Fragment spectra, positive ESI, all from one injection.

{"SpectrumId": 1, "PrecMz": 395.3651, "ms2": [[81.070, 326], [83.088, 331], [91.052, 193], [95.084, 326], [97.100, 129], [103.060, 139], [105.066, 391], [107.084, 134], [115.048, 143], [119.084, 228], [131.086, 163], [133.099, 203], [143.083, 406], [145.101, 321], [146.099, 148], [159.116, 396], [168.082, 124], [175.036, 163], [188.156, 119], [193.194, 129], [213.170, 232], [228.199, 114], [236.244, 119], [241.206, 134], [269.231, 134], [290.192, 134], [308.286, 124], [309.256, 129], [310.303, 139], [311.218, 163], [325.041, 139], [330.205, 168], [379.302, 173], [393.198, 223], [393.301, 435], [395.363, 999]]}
Small ions: 159.116 C12H15+, 145.101 C11H13+, 131.086 C10H11+, 81.070 C6H9+. Observed at 467 s.

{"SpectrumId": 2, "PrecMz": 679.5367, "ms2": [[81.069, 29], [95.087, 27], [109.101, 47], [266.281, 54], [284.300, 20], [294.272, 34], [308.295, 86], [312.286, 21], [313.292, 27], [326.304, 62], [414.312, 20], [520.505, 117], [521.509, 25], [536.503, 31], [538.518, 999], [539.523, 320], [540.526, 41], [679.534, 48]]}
A weak lead: PE-Cer 34:0;O3, C36H75N2O7P, [M+H]+. Estimated probability 0.61. Observed at 468 s.
Fragment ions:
- m/z 679.534 C36H76N2O7P+ precursor
- m/z 538.518 C34H68NO3+
- m/z 520.505 C34H66NO2+
- m/z 326.304 C20H40NO2+
- m/z 308.295 C20H38NO+
- m/z 109.101 C8H13+

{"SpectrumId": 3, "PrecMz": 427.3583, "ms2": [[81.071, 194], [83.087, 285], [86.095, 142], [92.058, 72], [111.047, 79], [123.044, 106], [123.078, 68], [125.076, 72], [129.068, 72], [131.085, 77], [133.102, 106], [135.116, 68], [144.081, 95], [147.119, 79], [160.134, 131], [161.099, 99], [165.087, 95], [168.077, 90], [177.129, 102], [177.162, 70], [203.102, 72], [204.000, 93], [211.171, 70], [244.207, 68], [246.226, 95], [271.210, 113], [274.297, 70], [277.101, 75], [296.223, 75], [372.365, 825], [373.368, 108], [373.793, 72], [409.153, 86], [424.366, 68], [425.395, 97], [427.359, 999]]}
Small ions: 144.081 C10H10N+, 135.116 C10H15+, 133.102 C10H13+, 131.085 C10H11+. Observed at 470 s.

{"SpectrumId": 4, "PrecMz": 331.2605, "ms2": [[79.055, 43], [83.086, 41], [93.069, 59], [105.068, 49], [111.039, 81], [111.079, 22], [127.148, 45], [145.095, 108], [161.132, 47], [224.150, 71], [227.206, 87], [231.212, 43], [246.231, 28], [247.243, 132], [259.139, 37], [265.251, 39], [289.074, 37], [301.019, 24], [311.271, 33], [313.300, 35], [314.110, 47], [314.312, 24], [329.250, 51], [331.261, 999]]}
Composition C20H36NaO2+; not identified further. Another ion of the same compound would help confirm this. Observed at 471 s.

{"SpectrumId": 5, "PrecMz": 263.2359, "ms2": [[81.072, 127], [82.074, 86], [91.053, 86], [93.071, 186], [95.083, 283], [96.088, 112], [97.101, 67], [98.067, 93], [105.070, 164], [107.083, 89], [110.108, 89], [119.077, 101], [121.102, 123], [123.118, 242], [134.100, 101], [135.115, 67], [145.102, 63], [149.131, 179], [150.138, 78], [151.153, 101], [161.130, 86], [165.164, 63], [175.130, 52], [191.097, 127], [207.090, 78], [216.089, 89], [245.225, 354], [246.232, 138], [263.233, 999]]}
Precursor loses H2O to 245.225. Small ions: 165.164 C12H21+, 121.102 C9H13+, 105.070 C8H9+, 97.101 C7H13+. Observed at 471 s.

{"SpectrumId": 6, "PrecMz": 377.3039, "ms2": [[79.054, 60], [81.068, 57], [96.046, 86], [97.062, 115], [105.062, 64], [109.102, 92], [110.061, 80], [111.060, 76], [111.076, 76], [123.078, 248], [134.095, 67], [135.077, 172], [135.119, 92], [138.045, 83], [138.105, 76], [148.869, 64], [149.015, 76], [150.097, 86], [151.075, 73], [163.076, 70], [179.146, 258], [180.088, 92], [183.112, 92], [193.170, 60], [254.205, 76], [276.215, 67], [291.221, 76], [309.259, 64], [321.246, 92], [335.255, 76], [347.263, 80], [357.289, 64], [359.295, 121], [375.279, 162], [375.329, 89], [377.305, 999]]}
Tentative composition C24H41O3+. This spectrum alone may not be enough to confirm it. Observed at 473 s.

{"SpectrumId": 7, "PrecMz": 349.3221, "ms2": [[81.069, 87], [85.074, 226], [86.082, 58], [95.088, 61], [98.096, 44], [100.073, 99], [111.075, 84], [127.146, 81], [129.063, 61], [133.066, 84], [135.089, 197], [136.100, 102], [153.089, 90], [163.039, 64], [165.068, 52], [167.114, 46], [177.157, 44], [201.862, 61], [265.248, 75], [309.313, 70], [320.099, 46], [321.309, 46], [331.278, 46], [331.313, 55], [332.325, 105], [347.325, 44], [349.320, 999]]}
Precursor loses H2O to 331.313. Small ions: 98.096 C6H12N+, 81.069 C6H9+. Observed at 474 s.

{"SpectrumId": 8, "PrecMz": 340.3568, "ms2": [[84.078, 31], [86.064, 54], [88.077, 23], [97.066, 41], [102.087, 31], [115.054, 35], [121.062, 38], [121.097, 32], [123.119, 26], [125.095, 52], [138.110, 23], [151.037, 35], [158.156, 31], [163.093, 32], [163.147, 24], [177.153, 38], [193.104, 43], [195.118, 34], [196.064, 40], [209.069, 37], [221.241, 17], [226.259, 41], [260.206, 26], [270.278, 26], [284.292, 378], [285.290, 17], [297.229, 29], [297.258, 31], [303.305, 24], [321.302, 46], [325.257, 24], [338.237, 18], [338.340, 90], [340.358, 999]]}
Tentative composition C22H46NO+. Observed at 476 s.

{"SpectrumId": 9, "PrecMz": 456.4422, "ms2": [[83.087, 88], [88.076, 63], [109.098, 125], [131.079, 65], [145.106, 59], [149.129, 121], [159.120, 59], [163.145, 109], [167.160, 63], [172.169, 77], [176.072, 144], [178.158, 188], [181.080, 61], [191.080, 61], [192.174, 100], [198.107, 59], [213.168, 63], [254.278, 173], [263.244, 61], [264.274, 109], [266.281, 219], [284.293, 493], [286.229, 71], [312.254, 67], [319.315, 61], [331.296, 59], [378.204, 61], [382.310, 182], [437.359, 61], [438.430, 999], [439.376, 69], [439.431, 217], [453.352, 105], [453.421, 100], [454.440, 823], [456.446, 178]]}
Likely the lipid Cer 28:0;O2 (C28H57NO3, [M+H]+). Observed at 477 s.

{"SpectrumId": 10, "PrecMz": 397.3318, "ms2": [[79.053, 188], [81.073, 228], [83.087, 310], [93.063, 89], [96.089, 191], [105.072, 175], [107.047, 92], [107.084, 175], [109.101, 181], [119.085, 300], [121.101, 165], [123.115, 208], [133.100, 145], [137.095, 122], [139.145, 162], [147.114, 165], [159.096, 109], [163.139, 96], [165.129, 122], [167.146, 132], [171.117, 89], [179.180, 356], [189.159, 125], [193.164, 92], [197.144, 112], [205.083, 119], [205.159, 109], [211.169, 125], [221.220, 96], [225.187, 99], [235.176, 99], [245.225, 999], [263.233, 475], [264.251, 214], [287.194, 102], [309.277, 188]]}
Tentative composition C24H45O4+. Much of the strong signal is not assigned to this ion. Observed at 477 s.

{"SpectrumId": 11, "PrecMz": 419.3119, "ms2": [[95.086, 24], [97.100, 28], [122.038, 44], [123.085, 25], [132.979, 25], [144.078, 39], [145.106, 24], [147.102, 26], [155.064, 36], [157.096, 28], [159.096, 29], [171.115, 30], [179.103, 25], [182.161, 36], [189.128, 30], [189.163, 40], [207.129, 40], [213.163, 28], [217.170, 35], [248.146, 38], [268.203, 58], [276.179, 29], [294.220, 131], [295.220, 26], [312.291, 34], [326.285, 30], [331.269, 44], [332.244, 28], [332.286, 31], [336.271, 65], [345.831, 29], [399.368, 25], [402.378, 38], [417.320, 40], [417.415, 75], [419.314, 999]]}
Tentative composition C24H44NaO4+. This scan alone may not settle the call. Observed at 478 s.

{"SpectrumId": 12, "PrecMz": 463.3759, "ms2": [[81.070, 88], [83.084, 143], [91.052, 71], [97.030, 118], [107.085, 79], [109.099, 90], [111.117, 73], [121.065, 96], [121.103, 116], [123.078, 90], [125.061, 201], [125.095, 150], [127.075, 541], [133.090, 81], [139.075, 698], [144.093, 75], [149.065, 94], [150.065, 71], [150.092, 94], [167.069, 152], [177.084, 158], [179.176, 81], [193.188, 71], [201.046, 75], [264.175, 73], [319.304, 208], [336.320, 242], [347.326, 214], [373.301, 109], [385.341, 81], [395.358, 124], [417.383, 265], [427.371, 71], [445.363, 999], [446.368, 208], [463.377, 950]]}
Composition C29H51O4+; not identified further. This scan alone may not settle the call. Observed at 479 s.

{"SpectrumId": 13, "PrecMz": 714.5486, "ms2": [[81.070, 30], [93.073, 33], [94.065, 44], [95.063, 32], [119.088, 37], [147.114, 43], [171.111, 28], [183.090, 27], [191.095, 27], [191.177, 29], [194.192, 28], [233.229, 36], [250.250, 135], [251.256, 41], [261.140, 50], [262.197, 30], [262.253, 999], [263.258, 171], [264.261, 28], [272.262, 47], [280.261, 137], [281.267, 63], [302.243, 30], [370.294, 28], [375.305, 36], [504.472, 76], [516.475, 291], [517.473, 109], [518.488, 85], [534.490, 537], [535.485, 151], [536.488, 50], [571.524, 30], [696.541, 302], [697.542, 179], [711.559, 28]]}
A weak lead: HexCer 34:2;O3, C40H75NO9, [M+H]+. Estimated probability 0.59. Observed at 480 s.
Fragment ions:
- m/z 696.541 C40H74NO8+ loss of H2O
- m/z 535.485 C38H63O+
- m/z 534.490 C34H64NO3+
- m/z 517.473 C38H61+
- m/z 516.475 C34H62NO2+
- m/z 280.261 C18H34NO+
- m/z 262.253 C18H32N+
- m/z 94.065 C6H8N+

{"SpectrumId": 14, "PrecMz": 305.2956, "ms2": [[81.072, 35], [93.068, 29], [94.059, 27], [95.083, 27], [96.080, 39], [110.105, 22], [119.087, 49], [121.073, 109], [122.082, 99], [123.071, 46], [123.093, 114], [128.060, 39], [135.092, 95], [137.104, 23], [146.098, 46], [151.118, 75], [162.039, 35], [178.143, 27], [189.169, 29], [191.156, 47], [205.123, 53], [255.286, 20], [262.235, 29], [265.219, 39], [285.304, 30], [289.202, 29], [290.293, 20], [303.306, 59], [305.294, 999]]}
Tentative composition C20H37N2+. This scan alone may not settle the call. Observed at 482 s.

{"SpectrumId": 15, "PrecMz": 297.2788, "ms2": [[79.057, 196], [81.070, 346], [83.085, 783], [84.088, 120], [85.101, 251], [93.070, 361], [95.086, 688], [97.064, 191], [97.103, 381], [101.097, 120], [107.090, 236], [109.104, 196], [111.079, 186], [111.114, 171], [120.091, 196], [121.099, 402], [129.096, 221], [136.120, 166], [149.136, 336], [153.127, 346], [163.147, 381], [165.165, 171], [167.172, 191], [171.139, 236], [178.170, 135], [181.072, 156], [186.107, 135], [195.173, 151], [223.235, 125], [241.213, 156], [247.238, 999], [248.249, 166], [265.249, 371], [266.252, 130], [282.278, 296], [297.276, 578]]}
Composition C19H37O2+; not identified further. Much of the strong signal is not assigned to this ion. Observed at 484 s.

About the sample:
Species: Homo sapiens
MS platform: maXis
Clinical group: healthy
Method: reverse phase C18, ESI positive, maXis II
Extract: methanol-water (1:1)
Material: feces
Project: twin study
Accession: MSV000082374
